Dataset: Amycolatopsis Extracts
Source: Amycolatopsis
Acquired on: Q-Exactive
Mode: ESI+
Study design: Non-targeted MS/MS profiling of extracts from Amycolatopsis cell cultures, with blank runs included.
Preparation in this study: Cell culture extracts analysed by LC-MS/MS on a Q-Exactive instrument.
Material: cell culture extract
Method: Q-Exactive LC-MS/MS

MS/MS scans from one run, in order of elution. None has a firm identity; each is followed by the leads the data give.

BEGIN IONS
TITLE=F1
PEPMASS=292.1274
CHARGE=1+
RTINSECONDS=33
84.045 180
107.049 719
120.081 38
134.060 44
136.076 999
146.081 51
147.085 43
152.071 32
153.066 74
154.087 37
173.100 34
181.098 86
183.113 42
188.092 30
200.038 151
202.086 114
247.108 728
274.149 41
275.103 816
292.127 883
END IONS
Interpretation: Fragments with one fitting formula: 146.081 C6H12NO3+, 136.076 C8H10NO+, 107.049 C7H7O+, 84.045 C4H6NO+.

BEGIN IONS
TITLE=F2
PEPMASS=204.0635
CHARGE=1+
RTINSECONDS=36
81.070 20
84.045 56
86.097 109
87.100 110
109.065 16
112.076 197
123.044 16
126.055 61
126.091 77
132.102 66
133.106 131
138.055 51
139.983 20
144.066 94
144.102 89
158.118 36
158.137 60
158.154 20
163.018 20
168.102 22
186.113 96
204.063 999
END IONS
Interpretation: Ion formula C9H11NNaO3+; adduct and structure open. Another ion of the same compound would help confirm this.

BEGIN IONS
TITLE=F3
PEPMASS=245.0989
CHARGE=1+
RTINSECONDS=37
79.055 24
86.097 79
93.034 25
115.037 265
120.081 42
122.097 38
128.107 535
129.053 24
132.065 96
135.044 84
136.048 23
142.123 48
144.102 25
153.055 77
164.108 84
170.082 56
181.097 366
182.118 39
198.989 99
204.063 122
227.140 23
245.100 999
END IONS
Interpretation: Unknown.

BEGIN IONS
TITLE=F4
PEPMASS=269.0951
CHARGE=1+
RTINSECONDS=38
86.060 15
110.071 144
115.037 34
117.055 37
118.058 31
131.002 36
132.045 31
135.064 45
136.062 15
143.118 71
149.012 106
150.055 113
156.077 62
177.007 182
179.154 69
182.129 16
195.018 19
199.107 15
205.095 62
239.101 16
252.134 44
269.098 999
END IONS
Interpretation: Fragments with one fitting formula: 143.118 C7H15N2O+, 117.055 C5H9O3+, 86.060 C4H8NO+.

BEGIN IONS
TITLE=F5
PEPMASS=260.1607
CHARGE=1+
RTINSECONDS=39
83.061 126 C4H7N2+
84.045 126 C4H6NO+
86.097 652 C5H12N+
101.071 39
132.102 139 C6H14NO2+
143.118 999 C7H15N2O+
145.005 61
171.113 240 C8H15N2O2+
172.016 847
173.000 43
196.145 52 C10H18N3O+
197.129 214 C10H17N2O2+
200.995 578
214.027 160
218.022 461
219.055 41
242.150 400 C11H20N3O3+
243.134 182 C11H19N2O4+
END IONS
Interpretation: Likely formula C11H21N3O4 ([M+H]+, ion C11H22N3O4+). Class: Carboxylic acids and derivatives.

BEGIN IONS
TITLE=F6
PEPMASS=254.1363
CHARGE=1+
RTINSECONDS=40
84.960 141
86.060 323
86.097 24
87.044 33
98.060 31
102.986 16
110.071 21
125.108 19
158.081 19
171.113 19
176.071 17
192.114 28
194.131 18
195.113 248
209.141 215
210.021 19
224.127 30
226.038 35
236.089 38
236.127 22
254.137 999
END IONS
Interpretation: Best ion formula, uncertain: C11H21NNaO4+. Another ion of the same compound would help confirm this.

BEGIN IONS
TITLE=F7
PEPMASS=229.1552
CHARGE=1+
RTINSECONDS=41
116.071 14
117.066 364 C4H9N2O2+
126.091 11
136.076 30 C8H10NO+
141.102 25 C7H13N2O+
142.106 47
149.107 20 C9H13N2+
170.101 21
179.118 162 C10H15N2O+
183.113 13
197.129 160 C10H17N2O2+
211.144 238 C11H19N2O2+
212.111 126
229.155 999 C11H21N2O3+ (precursor)
END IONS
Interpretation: Best ion formula, uncertain: C11H21N2O3+.

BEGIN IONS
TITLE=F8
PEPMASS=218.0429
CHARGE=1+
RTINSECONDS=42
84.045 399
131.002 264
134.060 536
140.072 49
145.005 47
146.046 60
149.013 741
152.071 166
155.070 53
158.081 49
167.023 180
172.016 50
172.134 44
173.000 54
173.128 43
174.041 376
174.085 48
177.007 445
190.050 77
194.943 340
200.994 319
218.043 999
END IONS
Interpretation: Ion formula C9H9NNaO4+; adduct and structure open. Another ion of the same compound would help confirm this. Some main peaks are unassigned, so the spectrum may be mixed.
